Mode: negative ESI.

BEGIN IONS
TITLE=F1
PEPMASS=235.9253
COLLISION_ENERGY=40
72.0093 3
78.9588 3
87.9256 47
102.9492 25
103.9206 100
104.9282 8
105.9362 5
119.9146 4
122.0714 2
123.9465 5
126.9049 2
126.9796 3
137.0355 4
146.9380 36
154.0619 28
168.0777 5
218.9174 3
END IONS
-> Likely inorganic or metal-containing ion. Estimated probability 0.80. Observed at 49 s.

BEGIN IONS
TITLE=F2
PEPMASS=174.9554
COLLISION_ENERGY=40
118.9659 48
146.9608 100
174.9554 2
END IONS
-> Reads as calcium adduct ion (CaC3H3O6-). Estimated probability 0.89. Observed at 47 s.

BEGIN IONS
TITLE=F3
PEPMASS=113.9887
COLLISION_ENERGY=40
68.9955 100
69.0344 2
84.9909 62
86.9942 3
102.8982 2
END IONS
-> [M-H]- of C2HF3O2, probably Trifluoroacetic acid, O=C(O)C(F)(F)F. The selected precursor is its M+1 isotope peak. Estimated probability 0.70. Observed at 47 s.

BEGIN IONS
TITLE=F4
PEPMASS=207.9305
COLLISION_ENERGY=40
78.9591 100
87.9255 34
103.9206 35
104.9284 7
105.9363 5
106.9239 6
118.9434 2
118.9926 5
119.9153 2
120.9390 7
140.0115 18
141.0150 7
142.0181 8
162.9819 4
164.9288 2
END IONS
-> Likely inorganic or metal-containing ion. Estimated probability 0.80. Observed at 50 s.

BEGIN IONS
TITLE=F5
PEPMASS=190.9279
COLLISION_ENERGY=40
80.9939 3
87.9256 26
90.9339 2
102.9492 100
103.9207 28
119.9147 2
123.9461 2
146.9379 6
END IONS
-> Likely inorganic or metal-containing ion. Estimated probability 0.80. Observed at 48 s.

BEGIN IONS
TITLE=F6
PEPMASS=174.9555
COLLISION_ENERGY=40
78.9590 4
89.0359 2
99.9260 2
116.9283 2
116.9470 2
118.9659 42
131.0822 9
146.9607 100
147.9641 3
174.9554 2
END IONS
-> Reads as calcium adduct ion (CaC3H3O6-). Estimated probability 0.89. Observed at 58 s.

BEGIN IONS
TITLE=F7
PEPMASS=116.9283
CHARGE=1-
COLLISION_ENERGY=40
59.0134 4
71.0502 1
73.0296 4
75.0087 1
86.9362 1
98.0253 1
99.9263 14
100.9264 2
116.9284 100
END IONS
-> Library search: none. Formula: undetermined. Observed at 48 s.

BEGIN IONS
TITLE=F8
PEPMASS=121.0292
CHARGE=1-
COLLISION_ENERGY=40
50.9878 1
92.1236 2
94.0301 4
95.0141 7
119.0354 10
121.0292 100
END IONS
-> Ion C7H5O2-, likely [M-H]- of C7H6O2; structure open. Observed at 50 s.

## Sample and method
Organism: Caenorhabditis elegans
Fraction: 4-4.5 min
Method: negative mode
Treatment: heat shock
Sample: fractionation: fraction 4-4.5 min
Data set: Heatshock response of C. elegans using IROA (II)
